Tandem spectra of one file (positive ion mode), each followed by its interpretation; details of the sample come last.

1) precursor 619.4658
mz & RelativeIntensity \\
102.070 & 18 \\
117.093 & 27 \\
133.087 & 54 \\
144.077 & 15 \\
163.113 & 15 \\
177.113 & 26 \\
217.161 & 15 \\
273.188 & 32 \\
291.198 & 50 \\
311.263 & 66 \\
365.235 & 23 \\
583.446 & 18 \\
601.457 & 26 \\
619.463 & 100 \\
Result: Ion formula probably C37H63O7+. Estimated probability 0.56. Observed at 14.9 min.
Fragment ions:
m/z 117.093 C6H13O2+
m/z 163.113 C11H15O+
m/z 217.161 C15H21O+
m/z 273.188 C18H25O2+
m/z 291.198 C18H27O3+
m/z 311.263 C19H35O3+
m/z 365.235 C21H33O5+
m/z 583.446 C37H59O5+ loss of 2 H2O
m/z 601.457 C37H61O6+ loss of H2O
m/z 619.463 C37H63O7+ precursor

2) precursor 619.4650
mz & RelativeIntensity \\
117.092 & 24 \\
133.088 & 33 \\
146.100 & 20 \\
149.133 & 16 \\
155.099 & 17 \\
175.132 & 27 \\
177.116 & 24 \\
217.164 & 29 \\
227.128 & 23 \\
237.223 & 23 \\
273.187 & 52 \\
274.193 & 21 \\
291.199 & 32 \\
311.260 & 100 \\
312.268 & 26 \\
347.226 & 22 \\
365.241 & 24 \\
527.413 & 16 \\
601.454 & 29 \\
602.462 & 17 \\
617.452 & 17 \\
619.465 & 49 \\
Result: Ion formula probably C37H63O7+. Estimated probability 0.56. Observed at 15.2 min.
Fragment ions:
m/z 117.092 C6H13O2+
m/z 149.133 C11H17+
m/z 227.128 C12H19O4+
m/z 237.223 C16H29O+
m/z 273.187 C18H25O2+
m/z 291.199 C18H27O3+
m/z 311.260 C19H35O3+
m/z 347.226 C21H31O4+
m/z 527.413 C34H55O4+ loss of C3H8O3
m/z 601.454 C37H61O6+ loss of H2O
m/z 619.465 C37H63O7+ precursor

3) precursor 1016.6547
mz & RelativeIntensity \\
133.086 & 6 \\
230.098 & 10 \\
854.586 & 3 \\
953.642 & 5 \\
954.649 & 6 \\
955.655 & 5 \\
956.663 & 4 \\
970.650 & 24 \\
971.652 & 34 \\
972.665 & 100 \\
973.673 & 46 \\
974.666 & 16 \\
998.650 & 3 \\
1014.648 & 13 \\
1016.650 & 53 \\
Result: Mass differences fit CO2 to 972.665, CH2O2 to 970.650. Observed at 15.5 min.

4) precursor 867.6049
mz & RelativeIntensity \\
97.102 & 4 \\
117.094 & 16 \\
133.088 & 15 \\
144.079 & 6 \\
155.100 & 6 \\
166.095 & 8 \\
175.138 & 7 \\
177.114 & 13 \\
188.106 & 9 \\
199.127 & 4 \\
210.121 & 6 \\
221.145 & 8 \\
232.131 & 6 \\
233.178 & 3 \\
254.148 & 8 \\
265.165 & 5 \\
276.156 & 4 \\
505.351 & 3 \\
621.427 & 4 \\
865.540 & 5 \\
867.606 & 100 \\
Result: Small ions: 117.094 C6H13O2+, 97.102 C7H13+. Observed at 16.7 min.

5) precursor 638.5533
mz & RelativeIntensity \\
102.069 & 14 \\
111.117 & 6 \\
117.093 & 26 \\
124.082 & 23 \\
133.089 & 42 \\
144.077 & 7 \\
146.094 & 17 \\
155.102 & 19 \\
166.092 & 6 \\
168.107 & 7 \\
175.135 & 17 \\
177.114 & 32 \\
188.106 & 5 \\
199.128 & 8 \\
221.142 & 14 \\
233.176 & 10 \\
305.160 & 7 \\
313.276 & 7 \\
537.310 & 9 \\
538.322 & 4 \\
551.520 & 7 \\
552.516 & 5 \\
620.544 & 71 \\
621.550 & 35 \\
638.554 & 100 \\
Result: Mass differences fit H2O to 620.544. Small ions: 117.093 C6H13O2+, 111.117 C8H15+. Observed at 16.8 min.

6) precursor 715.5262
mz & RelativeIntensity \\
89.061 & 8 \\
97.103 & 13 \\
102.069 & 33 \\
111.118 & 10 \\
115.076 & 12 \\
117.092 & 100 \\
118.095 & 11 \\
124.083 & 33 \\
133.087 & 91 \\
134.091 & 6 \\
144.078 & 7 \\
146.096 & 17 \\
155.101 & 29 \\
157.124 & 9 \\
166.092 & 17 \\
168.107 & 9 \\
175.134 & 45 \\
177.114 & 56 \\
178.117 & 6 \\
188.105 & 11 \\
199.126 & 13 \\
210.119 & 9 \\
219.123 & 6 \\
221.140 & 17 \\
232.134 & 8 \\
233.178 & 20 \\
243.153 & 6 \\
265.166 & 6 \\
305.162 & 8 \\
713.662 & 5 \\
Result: Ion formula probably C36H75O13+. Estimated probability 0.58. Observed at 16.9 min.
Fragment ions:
m/z 89.061 C4H9O2+
m/z 97.103 C7H13+
m/z 111.118 C8H15+
m/z 115.076 C6H11O2+
m/z 117.092 C6H13O2+
m/z 157.124 C9H17O2+
m/z 175.134 C9H19O3+
m/z 219.123 C10H19O5+
m/z 265.166 C12H25O6+
m/z 305.162 C14H25O7+

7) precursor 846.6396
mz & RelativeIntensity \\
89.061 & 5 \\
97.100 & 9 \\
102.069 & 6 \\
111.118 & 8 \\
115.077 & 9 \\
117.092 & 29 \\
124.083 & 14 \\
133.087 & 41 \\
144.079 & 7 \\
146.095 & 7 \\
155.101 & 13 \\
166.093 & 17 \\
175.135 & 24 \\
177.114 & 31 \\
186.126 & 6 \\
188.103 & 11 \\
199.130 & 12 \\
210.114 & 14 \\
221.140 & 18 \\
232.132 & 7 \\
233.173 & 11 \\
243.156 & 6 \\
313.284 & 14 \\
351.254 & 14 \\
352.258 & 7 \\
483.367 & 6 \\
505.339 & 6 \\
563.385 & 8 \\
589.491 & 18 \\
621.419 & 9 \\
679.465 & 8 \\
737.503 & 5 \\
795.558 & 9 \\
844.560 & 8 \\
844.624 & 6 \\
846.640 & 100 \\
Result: Small ions: 111.118 C8H15+, 97.100 C7H13+, 89.061 C4H9O2+. Observed at 17.0 min.

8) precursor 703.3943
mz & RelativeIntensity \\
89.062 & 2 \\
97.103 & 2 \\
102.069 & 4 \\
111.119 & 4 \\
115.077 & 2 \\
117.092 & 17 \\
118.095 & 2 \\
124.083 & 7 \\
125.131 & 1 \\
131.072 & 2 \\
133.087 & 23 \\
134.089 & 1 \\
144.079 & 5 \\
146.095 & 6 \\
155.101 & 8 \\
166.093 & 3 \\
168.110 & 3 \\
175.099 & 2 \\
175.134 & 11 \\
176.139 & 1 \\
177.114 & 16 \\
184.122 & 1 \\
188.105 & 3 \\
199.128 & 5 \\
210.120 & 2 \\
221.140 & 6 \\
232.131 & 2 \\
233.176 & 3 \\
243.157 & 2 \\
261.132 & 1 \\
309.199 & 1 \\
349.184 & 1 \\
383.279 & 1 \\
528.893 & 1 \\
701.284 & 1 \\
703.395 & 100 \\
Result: Small ions: 111.119 C8H15+, 97.103 C7H13+, 89.062 C4H9O2+. Observed at 17.1 min.

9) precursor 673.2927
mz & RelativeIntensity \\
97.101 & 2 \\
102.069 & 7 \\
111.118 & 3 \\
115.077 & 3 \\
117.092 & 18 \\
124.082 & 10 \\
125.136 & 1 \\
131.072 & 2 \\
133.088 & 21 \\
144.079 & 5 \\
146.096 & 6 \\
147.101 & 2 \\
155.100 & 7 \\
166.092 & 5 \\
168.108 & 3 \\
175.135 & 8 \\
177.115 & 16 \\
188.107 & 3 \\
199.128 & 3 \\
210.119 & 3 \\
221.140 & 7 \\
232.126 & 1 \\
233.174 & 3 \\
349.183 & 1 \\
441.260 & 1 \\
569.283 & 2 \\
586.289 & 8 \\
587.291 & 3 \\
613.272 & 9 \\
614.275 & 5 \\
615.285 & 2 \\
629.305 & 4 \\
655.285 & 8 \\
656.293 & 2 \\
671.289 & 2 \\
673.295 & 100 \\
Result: Tentative formulas, best first: C34H40F3N4O7+ (100% of fragment height); C35H43F2N2O9+ (100% of fragment height). Mass differences fit H2O to 655.285, CO2 to 629.305, C2H4O2 to 613.272. Small ions: 111.118 C8H15+, 97.101 C7H13+. Observed at 17.1 min.

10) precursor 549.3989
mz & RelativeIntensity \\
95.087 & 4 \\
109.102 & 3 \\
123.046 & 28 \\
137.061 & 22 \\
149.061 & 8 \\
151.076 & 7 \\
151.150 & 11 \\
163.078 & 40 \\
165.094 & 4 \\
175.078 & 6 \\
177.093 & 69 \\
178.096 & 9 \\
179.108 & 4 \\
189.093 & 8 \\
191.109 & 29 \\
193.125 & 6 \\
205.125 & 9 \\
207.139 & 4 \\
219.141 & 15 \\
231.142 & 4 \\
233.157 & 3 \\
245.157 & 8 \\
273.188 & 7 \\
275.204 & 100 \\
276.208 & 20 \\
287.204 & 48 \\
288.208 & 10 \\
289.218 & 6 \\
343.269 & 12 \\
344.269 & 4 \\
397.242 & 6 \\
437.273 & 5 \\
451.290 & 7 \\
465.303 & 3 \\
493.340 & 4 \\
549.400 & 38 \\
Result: Possibly a dimer of the ion at 275.204. Tentative formulas, best first: C36H53O4+ (92% of fragment height). Assuming C36H53O4+: fragment formulas: 451.290 C29H39O4+, 437.273 C28H37O4+, 397.242 C25H33O4+, 343.269 C23H35O2+, 289.218 C19H29O2+, 287.204 C19H27O2+, 275.204 C18H27O2+, 273.188 C18H25O2+, 245.157 C16H21O2+, 231.142 C15H19O2+, 219.141 C14H19O2+, 207.139 C13H19O2+, 205.125 C13H17O2+, 193.125 C12H17O2+, 191.109 C12H15O2+, 189.093 C12H13O2+, 179.108 C11H15O2+, 177.093 C11H13O2+, 175.078 C11H11O2+, 163.078 C10H11O2+, 151.150 C11H19+, 151.076 C9H11O2+, 149.061 C9H9O2+, 137.061 C8H9O2+, 123.046 C7H7O2+. Observed at 17.3 min.

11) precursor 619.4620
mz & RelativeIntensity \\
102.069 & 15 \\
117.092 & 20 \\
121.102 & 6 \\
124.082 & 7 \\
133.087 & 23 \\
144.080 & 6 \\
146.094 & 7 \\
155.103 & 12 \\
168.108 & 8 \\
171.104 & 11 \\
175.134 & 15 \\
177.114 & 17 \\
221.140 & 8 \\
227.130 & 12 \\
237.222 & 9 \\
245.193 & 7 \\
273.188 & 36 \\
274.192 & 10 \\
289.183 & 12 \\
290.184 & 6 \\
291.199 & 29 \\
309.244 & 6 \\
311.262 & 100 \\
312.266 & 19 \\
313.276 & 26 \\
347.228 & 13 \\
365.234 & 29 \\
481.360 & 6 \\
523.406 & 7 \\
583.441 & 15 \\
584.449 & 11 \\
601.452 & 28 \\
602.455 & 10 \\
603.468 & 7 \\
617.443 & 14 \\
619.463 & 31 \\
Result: Ion formula probably C37H63O7+. Estimated probability 0.56. Observed at 17.4 min.
Fragment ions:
m/z 117.092 C6H13O2+
m/z 121.102 C9H13+
m/z 171.104 C9H15O3+
m/z 175.134 C9H19O3+
m/z 227.130 C12H19O4+
m/z 237.222 C16H29O+
m/z 245.193 C17H25O+
m/z 273.188 C18H25O2+
m/z 289.183 C18H25O3+
m/z 291.199 C18H27O3+
m/z 309.244 C19H33O3+
m/z 311.262 C19H35O3+
m/z 313.276 C19H37O3+
m/z 347.228 C21H31O4+
m/z 365.234 C21H33O5+
m/z 481.360 C28H49O6+
m/z 523.406 C31H55O6+ loss of C6H8O
m/z 583.441 C37H59O5+ loss of 2 H2O
m/z 601.452 C37H61O6+ loss of H2O
m/z 619.463 C37H63O7+ precursor

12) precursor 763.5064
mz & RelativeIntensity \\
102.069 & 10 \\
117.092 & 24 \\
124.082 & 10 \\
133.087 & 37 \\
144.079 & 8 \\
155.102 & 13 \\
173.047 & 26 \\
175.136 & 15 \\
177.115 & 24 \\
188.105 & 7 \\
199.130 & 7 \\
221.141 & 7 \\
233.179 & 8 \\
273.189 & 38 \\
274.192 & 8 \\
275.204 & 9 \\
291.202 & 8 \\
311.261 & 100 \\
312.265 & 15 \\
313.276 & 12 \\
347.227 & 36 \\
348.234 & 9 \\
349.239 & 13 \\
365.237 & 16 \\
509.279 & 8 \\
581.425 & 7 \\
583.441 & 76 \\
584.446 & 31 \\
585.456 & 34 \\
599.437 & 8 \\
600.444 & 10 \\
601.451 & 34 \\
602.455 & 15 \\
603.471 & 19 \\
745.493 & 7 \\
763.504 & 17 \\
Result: Mass differences fit C6H10O5 to 601.451, C6H12O6 to 583.441. Observed at 17.4 min.

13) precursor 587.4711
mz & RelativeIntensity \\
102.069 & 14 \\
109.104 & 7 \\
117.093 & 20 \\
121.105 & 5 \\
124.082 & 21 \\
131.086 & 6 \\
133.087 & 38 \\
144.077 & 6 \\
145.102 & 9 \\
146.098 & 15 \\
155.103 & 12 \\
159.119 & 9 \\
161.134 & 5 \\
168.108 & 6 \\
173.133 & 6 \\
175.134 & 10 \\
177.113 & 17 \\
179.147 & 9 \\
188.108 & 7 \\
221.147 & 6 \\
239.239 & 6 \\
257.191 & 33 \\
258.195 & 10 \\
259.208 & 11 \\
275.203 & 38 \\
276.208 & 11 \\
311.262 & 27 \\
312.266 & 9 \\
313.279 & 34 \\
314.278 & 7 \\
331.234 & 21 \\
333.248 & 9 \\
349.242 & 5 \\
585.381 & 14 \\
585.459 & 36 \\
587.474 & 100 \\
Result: Ion formula probably C37H63O5+. Observed at 17.5 min.
Fragment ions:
m/z 117.093 C6H13O2+
m/z 131.086 C10H11+
m/z 145.102 C11H13+
m/z 159.119 C12H15+
m/z 161.134 C12H17+
m/z 173.133 C13H17+
m/z 175.134 C9H19O3+
m/z 239.239 C16H31O+
m/z 257.191 C18H25O+
m/z 259.208 C18H27O+
m/z 275.203 C18H27O2+
m/z 311.262 C19H35O3+
m/z 313.279 C19H37O3+
m/z 333.248 C21H33O3+
m/z 349.242 C21H33O4+
m/z 587.474 C37H63O5+ precursor

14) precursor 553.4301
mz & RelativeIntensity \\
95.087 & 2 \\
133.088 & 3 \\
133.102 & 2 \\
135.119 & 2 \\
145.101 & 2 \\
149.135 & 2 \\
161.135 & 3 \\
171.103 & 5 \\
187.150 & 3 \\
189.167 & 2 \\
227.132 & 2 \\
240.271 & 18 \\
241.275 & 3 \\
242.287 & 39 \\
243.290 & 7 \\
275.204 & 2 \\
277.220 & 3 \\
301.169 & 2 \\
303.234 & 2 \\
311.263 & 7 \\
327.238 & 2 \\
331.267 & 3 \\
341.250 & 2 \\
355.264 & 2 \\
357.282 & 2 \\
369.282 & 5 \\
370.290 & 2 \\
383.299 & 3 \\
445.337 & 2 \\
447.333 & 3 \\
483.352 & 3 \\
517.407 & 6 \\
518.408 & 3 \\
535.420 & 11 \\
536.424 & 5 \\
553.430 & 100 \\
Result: Mass differences fit H2O to 535.420, 2 H2O to 517.407. Small ions: 149.135 C11H17+, 135.119 C10H15+. Observed at 17.5 min.

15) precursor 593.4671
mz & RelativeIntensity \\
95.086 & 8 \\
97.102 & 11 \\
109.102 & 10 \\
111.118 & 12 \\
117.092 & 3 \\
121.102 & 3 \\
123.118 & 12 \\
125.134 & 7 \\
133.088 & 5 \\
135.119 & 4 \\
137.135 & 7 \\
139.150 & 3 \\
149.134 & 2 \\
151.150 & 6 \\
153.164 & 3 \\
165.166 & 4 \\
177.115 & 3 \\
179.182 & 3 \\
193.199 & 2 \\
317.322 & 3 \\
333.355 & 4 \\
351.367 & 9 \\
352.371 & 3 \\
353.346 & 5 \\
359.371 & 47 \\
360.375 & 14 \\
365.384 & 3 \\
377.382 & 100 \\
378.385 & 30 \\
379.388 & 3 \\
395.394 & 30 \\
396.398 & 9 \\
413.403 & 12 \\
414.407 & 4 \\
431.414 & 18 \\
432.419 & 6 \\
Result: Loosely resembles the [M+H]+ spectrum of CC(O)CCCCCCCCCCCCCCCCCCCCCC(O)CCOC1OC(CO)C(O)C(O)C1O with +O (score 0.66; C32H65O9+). Mass differences fit C6H10O5 to 431.414, C6H12O6 to 413.403. Small ions: 151.150 C11H19+, 137.135 C10H17+, 125.134 C9H17+, 111.118 C8H15+, 109.102 C8H13+, 97.102 C7H13+. Observed at 17.6 min.

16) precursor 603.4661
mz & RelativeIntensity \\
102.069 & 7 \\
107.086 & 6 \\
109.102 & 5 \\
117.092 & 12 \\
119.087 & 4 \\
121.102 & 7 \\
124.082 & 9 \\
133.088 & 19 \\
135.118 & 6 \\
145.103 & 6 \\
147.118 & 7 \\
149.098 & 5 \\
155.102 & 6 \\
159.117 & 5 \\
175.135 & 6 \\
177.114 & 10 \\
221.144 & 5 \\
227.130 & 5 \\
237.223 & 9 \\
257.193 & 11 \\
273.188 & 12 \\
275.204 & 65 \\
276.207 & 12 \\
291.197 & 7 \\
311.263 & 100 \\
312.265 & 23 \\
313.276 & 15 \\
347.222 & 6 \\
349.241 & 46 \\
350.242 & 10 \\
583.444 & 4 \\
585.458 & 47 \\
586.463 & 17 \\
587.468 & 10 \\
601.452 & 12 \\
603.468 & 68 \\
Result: Ion formula probably C37H63O6+. Observed at 17.7 min.
Fragment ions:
m/z 107.086 C8H11+
m/z 109.102 C8H13+
m/z 117.092 C6H13O2+
m/z 119.087 C9H11+
m/z 121.102 C9H13+
m/z 135.118 C10H15+
m/z 145.103 C11H13+
m/z 147.118 C11H15+
m/z 149.098 C10H13O+
m/z 159.117 C12H15+
m/z 175.135 C9H19O3+
m/z 227.130 C12H19O4+
m/z 237.223 C16H29O+
m/z 257.193 C18H25O+
m/z 273.188 C18H25O2+
m/z 275.204 C18H27O2+
m/z 291.197 C18H27O3+
m/z 311.263 C19H35O3+
m/z 313.276 C19H37O3+
m/z 347.222 C21H31O4+
m/z 349.241 C21H33O4+
m/z 585.458 C37H61O5+ loss of H2O
m/z 603.468 C37H63O6+ precursor

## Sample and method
Organism or sample type: Nostoc calcicola
Acquired on: impact
Fraction: BB2
Title: Fractionation of strain 142 and 5
